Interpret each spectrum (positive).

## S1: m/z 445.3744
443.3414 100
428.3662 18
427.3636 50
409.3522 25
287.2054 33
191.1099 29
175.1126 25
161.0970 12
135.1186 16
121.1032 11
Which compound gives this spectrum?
Precursor loses H2O to 427.3636, 2 H2O to 409.3522. Retention time: 8.3 min.

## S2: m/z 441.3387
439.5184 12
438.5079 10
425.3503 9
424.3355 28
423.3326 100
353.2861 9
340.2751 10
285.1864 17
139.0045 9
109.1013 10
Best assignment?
Low-mass fragments fit 109.1013 C8H13+. Retention time: 8.2 min.

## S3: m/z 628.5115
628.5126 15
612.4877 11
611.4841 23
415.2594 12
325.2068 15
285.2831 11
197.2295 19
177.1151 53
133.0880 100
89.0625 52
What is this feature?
Precursor loses NH3 to 611.4841. Retention time: 8.0 min.

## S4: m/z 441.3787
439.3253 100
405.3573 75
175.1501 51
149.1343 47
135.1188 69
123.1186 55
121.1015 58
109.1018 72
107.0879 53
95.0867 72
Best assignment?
Precursor loses 2 H2O to 405.3573. Low-mass fragments fit 121.1015 C9H13+. Retention time: 8.4 min.

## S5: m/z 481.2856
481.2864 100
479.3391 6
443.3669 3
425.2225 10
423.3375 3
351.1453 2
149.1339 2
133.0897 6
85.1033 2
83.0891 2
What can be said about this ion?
Ion formula probably C32H37N2O2+. This scan alone may not settle the call. Retention time: 8.2 min.

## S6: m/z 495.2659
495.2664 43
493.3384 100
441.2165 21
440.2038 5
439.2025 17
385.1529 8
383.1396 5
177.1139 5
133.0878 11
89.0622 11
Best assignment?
Ion formula probably C30H40O4P+. This scan alone may not settle the call. Some main peaks are unassigned, so the spectrum may be mixed. Retention time: 8.1 min.

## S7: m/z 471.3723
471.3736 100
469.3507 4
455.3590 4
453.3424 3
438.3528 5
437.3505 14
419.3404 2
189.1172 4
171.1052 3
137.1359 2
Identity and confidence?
Not annotated. Retention time: 8.0 min.

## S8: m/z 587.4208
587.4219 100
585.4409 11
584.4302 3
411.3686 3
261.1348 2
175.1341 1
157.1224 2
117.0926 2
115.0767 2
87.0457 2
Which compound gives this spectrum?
Low-mass fragments fit 157.1224 C9H17O2+. Retention time: 8.4 min.

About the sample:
Source: Homo sapiens
MS platform: maXis
Preparation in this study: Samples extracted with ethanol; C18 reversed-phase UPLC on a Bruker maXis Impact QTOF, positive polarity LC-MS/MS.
Material: oral cavity swab
Clinical group: healthy late preterm infant
Method: C18 RP-UPLC maXis Impact positive mode
Tags: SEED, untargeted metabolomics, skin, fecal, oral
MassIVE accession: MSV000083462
